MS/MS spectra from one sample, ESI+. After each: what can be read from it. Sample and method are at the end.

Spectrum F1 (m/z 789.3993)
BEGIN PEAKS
406.1939   9999
407.1983   1775
307.1268   1189
428.2141   522
229.1547   429 C11H21N2O3+
244.1282   271
408.1966   260
230.1138   201
END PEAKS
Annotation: Best ion formula, uncertain: C36H58N6NaO12+. Confidence 0.51. RT = 6.5 min

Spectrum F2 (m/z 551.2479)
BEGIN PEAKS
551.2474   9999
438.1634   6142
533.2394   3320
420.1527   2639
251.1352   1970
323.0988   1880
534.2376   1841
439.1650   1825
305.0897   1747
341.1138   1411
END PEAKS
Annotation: Losses from the precursor: H2O to 533.2394. RT = 6.5 min

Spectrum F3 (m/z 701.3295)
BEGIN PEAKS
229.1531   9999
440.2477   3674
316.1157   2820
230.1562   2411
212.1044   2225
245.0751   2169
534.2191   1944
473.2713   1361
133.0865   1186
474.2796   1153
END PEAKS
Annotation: Tentative formulas, best first: C40H44F3N4O4+ (score 0.54, explains 100%). If right, neutral C40H43F3N4O4, [M+H]+. Assuming C40H44F3N4O4+: peaks explained: 245.0751 C7H12F3N2O4+, 229.1531 C9H20F3N2O+, 212.1044 C6H15FN3O4+. RT = 6.3 min

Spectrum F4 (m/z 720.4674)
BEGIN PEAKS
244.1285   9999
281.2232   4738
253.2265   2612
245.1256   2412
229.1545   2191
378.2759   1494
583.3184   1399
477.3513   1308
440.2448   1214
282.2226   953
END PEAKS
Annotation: No confident match or formula. RT = 6.3 min

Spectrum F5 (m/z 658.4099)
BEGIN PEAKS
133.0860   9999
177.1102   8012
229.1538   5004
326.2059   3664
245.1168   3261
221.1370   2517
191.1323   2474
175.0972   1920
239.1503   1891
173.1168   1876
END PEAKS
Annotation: By mass alone: 133.0860 C6H13O3+. Often a marker: 133.0860 (polyethylene glycol unit); isomers are possible. RT = 6.6 min

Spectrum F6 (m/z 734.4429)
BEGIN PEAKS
244.1292   9999 C10H18N3O4+
295.2015   4741 C16H27N2O3+
154.1219   3432 C9H16NO+
182.1167   3420
267.2058   2053
491.3228   1698
245.1305   1632
169.1337   1489 C9H17N2O+
440.2443   1189 C26H34NO5+
133.0853   1135
END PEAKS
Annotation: Likely formula C36H59N7O9 ([M+H]+, ion C36H60N7O9+). Confidence 0.77. RT = 6.6 min

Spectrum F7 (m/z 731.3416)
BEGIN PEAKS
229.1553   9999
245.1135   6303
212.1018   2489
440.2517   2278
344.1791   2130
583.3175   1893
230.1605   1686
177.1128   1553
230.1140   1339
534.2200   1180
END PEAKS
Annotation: No annotation. RT = 6.3 min

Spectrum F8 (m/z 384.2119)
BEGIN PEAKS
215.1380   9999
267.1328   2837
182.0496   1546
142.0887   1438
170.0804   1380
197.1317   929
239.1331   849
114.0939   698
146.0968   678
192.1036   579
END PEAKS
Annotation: Best ion formula, uncertain: C18H30N3O6+. RT = 6.4 min

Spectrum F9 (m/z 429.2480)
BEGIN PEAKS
227.1540   9999 C15H19N2+
298.1752   7431 C14H24N3O4+
158.0845   4321 C10H10N2+•
316.1658   4196 C17H22N3O3+
171.0913   4091 C11H11N2+
199.0872   1749 C12H11N2O+
159.0915   1723 C10H11N2+
144.0807   1570 C10H10N+
284.1751   1367 C17H22N3O+
198.1119   1147 C10H16NO3+
END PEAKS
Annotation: Likely formula C23H32N4O4 ([M+H]+, ion C23H33N4O4+). Confidence 0.80. RT = 6.5 min

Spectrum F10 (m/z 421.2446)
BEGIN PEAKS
207.1140   9999 C11H15N2O2+
151.1237   6279 C9H15N2+
307.1628   5483
215.1389   4099 C10H19N2O3+
120.0820   1693
179.1163   1355
229.1591   1186 C16H21O+
208.1189   1160
308.1627   1153
194.0803   1072 C8H10N4O2+•
END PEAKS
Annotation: Likely formula C21H32N4O5 ([M+H]+, ion C21H33N4O5+). Class: Carboxylic acids and derivatives. This scan alone may not settle the call. Confidence 0.78. RT = 6.4 min

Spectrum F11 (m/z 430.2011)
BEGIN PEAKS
229.1536   9999
174.0584   9257 C7H12NO2S+
183.1498   1374 C10H19N2O+
382.1961   927 C18H28N3O6+ (loss of CH4S)
299.1070   801 C13H19N2O4S+
126.0549   785 C6H8NO2+
230.1561   683
223.1028   675
171.0937   655
175.0580   586 C11H11S+
END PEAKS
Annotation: Likely formula C19H31N3O6S ([M+H]+, ion C19H32N3O6S+). Class: Carboxylic acids and derivatives. Confidence 0.71. RT = 6.3 min

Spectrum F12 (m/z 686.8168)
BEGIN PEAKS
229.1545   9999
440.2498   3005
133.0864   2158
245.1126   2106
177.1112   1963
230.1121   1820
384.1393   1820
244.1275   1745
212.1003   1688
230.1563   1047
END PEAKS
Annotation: By mass alone: 133.0864 C6H13O3+. Often a marker: 133.0864 (polyethylene glycol unit); isomers are possible. RT = 6.5 min

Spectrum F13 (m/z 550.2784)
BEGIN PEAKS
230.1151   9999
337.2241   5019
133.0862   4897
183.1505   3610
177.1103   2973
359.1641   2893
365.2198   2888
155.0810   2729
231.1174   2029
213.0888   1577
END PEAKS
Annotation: By mass alone: 133.0862 C6H13O3+. Often a marker: 133.0862 (polyethylene glycol unit); isomers are possible. RT = 6.7 min

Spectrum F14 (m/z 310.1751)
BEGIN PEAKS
165.1016   9999 C9H13N2O+
193.0964   5502 C10H13N2O2+
310.1729   2917 precursor
137.1072   2888 C8H13N2+
123.0542   2541
166.1042   2285
153.1007   986
194.0976   783
164.0556   757
264.1731   677
END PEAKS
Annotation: Likely formula C15H23N3O4 ([M+H]+, ion C15H24N3O4+). This scan alone may not settle the call. Confidence 0.77. RT = 6.5 min

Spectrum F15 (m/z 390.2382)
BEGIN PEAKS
188.1426   9999 C13H18N+
277.1547   3235 C15H21N2O3+
132.0805   3125 C9H10N+
231.1478   1769
120.0799   1705 C8H10N+
245.1661   1344 C15H21N2O+
189.1461   1111
278.1566   582
273.1613   441
174.1263   374
END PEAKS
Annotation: Best ion formula, uncertain: C21H32N3O4+. Confidence 0.78. RT = 6.6 min

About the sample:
Organism or sample type: Staphylococcus aureus
Instrument: maXis
Preparation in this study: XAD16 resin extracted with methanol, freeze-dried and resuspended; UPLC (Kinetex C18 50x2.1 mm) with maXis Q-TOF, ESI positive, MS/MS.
Treatment: monoculture
Setting: anaerobic
Extract: methanol-water (4:1)
Material: culture XAD16 extract
Method: C18 reversed phase, maXis Q-TOF, ESI positive
Strain: JE2
Medium: BHI with XAD16
Title: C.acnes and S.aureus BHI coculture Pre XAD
